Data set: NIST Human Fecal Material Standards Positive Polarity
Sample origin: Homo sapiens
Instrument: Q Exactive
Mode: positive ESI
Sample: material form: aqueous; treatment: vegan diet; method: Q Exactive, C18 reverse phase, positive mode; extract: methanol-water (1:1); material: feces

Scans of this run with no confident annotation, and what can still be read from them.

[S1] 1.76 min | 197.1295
**VERY STRONG [above 50% of base peak]** 197.129 [C10H17N2O2+ (precursor)]; 134.097 [C9H12N+ (CH5NO2 lost)]
**STRONG [15-50%]** 84.081 [C5H10N+]
**MEDIUM [4-15%]** 182.083; 174.985; 169.134 [C9H17N2O+ (CO lost)]; 158.003; 155.975; 152.071 [C8H10NO2+ (C2H7N lost)]; 138.092 [C8H12NO+ (C2H5NO lost)]; 135.100; 130.087 [C6H12NO2+ (C4H5N lost)]; 111.984; 106.992; 98.060 [C5H8NO+ (C5H9NO lost)]; 91.889; 74.097 [C4H12N+]; 72.081 [C4H10N+]
Result: [M+H]+ of C10H16N2O2; best candidate, uncertain: alpha-Amino-1H-pyrrole-1-hexanoic acid, NC(CCCCn1cccc1)C(=O)O. A better scan would help confirm this.
Possible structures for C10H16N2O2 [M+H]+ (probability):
  alpha-Amino-1H-pyrrole-1-hexanoic acid, NC(CCCCn1cccc1)C(=O)O (51%)
  Amyclenomycin, NC1C=CC(CCC(N)C(=O)O)C=C1 (5%)
  none of these (44%)

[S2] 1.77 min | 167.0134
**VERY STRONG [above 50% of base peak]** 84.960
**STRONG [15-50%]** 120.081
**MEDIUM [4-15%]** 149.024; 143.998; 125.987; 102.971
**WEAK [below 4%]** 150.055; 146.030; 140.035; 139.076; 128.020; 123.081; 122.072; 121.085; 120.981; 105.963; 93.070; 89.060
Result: Probably not a sample metabolite as such: calcium adduct ion, CaC5H7N2O2+.

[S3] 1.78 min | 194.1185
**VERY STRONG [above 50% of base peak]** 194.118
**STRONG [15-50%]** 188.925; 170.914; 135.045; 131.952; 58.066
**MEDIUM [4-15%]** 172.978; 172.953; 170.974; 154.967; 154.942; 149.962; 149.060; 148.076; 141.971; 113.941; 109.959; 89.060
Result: Best ion formula, uncertain: C11H16NO2+. A better scan would help confirm this.

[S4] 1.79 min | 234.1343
**VERY STRONG [above 50% of base peak]** 104.071 [C4H10NO2+]
**MEDIUM [4-15%]** 234.134 [C10H20NO5+ (precursor)]; 216.124 [C10H18NO4+ (H2O lost)]; 202.108 [C9H16NO4+ (CH4O lost)]; 193.931; 184.098 [C9H14NO3+ (CH6O2 lost)]; 130.050 [C5H8NO3+]; 124.076 [C7H10NO+]; 105.074; 88.040 [C3H6NO2+]; 72.045 [C3H6NO+]
**WEAK [below 4%]** 198.113; 142.087; 116.035; 103.076; 95.049; 87.044; 85.065
Result: [M+H]+ of C10H19NO5; best candidate, uncertain: Methyl pantothenate, COC(=O)CCNC(=O)C(O)C(C)(C)CO.
Possible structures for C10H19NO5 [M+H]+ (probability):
  Methyl pantothenate, COC(=O)CCNC(=O)C(O)C(C)(C)CO (65%)
  none of these (35%)

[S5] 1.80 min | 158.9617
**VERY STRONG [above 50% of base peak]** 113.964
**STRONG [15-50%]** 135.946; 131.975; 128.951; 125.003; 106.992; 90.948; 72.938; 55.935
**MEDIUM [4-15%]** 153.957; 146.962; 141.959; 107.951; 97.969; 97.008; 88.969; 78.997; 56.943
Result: Likely inorganic or metal-containing ion.

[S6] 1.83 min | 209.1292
**VERY STRONG [above 50% of base peak]** 209.129 [C11H17N2O2+ (precursor)]
**STRONG [15-50%]** 168.066
**MEDIUM [4-15%]** 193.098 [C10H13N2O2+ (CH4 lost)]; 192.102 [C11H14NO2+ (NH3 lost)]; 187.917; 163.123 [C10H15N2+ (CH2O2 lost)]; 163.059; 162.055; 122.061 [C7H8NO+ (C4H9NO lost)]; 110.060 [C6H8NO+ (C5H9NO lost)]; 109.076 [C6H9N2+]
**WEAK [below 4%]** 165.103 [C9H13N2O+ (C2H4O lost)]; 164.108 [C10H14NO+ (CH3NO lost)]; 164.071 [C9H10NO2+ (C2H7N lost)]; 151.039; 101.060 [C5H9O2+]; 96.045 [C5H6NO+]; 55.055 [C4H7+]
Result: Best ion formula, uncertain: C11H17N2O2+.

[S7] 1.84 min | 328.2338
**VERY STRONG [above 50% of base peak]** 283.176 [C12H27O7+ (C2H7N lost)]; 133.087 [C6H13O3+]; 89.060 [C4H9O2+]
**STRONG [15-50%]** 177.113 [C8H17O4+]
**MEDIUM [4-15%]** 328.235 [C14H34NO7+ (precursor)]; 311.172; 284.179; 264.873; 195.123 [C8H19O5+]; 187.145; 134.090; 116.071; 90.063; 86.097; 74.060; 72.081; 70.066
**WEAK [below 4%]** 239.150
Result: [M+NH4]+ of C14H30O7; best candidate, uncertain: CCOCCOCCOCCOCCOCCOCCO.
Possible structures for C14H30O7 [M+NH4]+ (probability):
  CCOCCOCCOCCOCCOCCOCCO (60%)
  none of these (40%)

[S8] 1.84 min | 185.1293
**VERY STRONG [above 50% of base peak]** 126.092 [C7H12NO+ (C2H5NO lost)]
**STRONG [15-50%]** 185.129 [C9H17N2O2+ (precursor)]; 83.086 [C6H11+]
**MEDIUM [4-15%]** 168.102 [C9H14NO2+ (NH3 lost)]; 127.095; 55.055 [C4H7+]
**WEAK [below 4%]** 170.154; 163.941; 140.107; 128.951; 117.980; 116.972; 115.965; 114.957; 84.960; 84.089; 69.070; 55.935
Result: Likely formula C9H16N2O2 ([M+H]+, ion C9H17N2O2+).

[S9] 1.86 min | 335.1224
**VERY STRONG [above 50% of base peak]** 335.122 [C14H20N2NaO6+ (precursor)]
**STRONG [15-50%]** 275.101 [C12H16N2NaO4+ (C2H4O2 lost)]; 219.150; 120.081 [C8H10N+]; 72.081 [C4H10N+]
**MEDIUM [4-15%]** 276.104; 247.144; 237.124 [C12H17N2O3+ (C2H3NaO3 lost)]; 210.113 [C11H16NO3+]; 86.097 [C5H12N+]; 70.066 [C4H8N+]
**WEAK [below 4%]** 320.942; 309.290; 300.088; 287.761; 262.027; 187.088 [C11H11N2O+]; 163.076 [C10H11O2+]
Result: Best ion formula, uncertain: C14H20N2NaO6+. This ion alone may not settle the call.

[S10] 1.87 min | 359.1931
**VERY STRONG [above 50% of base peak]** 359.193 [C15H27N4O6+ (precursor)]
**STRONG [15-50%]** 86.097 [C5H12N+]
**MEDIUM [4-15%]** 199.181 [C11H23N2O+]; 199.146 [C10H19N2O2+]; 197.129 [C10H17N2O2+]; 196.145 [C10H18N3O+]; 171.150 [C9H19N2O+]; 129.103 [C6H13N2O+]; 118.087 [C5H12NO2+]; 116.071 [C5H10NO2+]; 84.081 [C5H10N+]; 72.081 [C4H10N+]; 70.066 [C4H8N+]
**WEAK [below 4%]** 146.093 [C5H12N3O2+]; 84.045 [C4H6NO+]; 83.061 [C4H7N2+]; 82.965; 81.034 [C5H5O+]
Result: Likely formula C15H26N4O6 ([M+H]+, ion C15H27N4O6+). A better scan would help confirm this.

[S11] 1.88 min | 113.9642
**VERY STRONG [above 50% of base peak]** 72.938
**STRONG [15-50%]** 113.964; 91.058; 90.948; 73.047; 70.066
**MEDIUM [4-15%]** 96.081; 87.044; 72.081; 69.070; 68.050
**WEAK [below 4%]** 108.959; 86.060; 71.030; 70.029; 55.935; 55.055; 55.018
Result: Probably not a sample metabolite as such: iron adduct ion, FeC2H4NO+.

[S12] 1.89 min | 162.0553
**VERY STRONG [above 50% of base peak]** 162.055 [C9H8NO2+ (precursor)]
**MEDIUM [4-15%]** 144.045 [C9H6NO+ (H2O lost)]; 139.983; 134.061 [C8H8NO+ (CO lost)]; 84.960
**WEAK [below 4%]** 141.844; 135.064; 118.968; 117.980; 116.972; 116.967; 116.050 [C8H6N+ (CH2O2 lost)]; 114.957; 113.964; 105.070; 105.037; 91.888; 80.946
Result: Likely formula C9H7NO2 ([M+H]+, ion C9H8NO2+).
Possible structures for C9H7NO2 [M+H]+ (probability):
  2,4-Quinolinediol, Oc1cc(O)c2ccccc2n1 (13%)
  2,3-dihydroisoquinoline-1,4-dione, O=C1CNC(=O)c2ccccc21 (4%)
  quinoline-2,6-diol, Oc1ccc2nc(O)ccc2c1 (3%)
  1,2-dihydroisoquinoline-3,4-dione, O=C1NCc2ccccc2C1=O (3%)
  none of these (77%)

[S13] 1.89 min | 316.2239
**VERY STRONG [above 50% of base peak]** 171.150 [C9H19N2O+]; 72.081 [C4H10N+]
**STRONG [15-50%]** 199.145 [C10H19N2O2+]; 116.071 [C5H10NO2+]; 86.097 [C5H12N+]
**MEDIUM [4-15%]** 299.103; 217.155 [C10H21N2O3+ (C5H9NO lost)]; 199.181 [C11H23N2O+]; 173.129 [C8H17N2O2+]; 172.153; 144.081 [C10H10N+]; 111.044 [C6H7O2+]; 87.044 [C4H7O2+]; 84.081 [C5H10N+]; 73.085; 70.066 [C4H8N+]
**WEAK [below 4%]** 210.136; 112.076
Result: [M+H]+ of C15H29N3O4; a weak lead is CC(C)C(N)C(=O)NC(C(=O)NC(C(=O)O)C(C)C)C(C)C or something close to it.
Possible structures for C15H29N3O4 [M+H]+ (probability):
  CC(C)C(N)C(=O)NC(C(=O)NC(C(=O)O)C(C)C)C(C)C (69%)
  none of these (31%)

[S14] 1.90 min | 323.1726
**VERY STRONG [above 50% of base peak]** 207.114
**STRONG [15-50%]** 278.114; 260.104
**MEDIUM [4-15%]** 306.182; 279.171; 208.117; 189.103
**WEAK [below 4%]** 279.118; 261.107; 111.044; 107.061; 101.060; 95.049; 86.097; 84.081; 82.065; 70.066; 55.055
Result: Losses from the precursor: C2H7N to 278.114. Ranked ion formulas (unconfirmed): C15H23N4O4+, score 0.12. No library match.

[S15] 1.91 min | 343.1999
**VERY STRONG [above 50% of base peak]** 343.199 [C15H27N4O5+ (precursor)]
**MEDIUM [4-15%]** 297.156 [C13H21N4O4+ (C2H6O lost)]; 201.124 [C9H17N2O3+]; 200.140 [C9H18N3O2+]; 200.130 [C10H18NO3+]; 155.118 [C8H15N2O+]; 146.093 [C5H12N3O2+]; 116.071 [C5H10NO2+]; 89.060 [C4H9O2+]; 86.097 [C5H12N+]; 84.081 [C5H10N+]; 72.081 [C4H10N+]; 70.066 [C4H8N+]
**WEAK [below 4%]** 133.087 [C6H13O3+]; 129.092 [C7H13O2+]; 103.039 [C4H7O3+]; 87.044 [C4H7O2+]; 55.055 [C4H7+]
Result: Best ion formula, uncertain: C15H27N4O5+. A better scan would help confirm this.
Possible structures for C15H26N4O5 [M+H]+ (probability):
  Asn-Ile-Pro, CCC(C)C(NC(=O)C(N)CC(N)=O)C(=O)N1CCCC1C(=O)O (17%)
  Asn-Leu-Pro, CC(C)CC(NC(=O)C(N)CC(N)=O)C(=O)N1CCCC1C(=O)O (5%)
  none of these (78%)
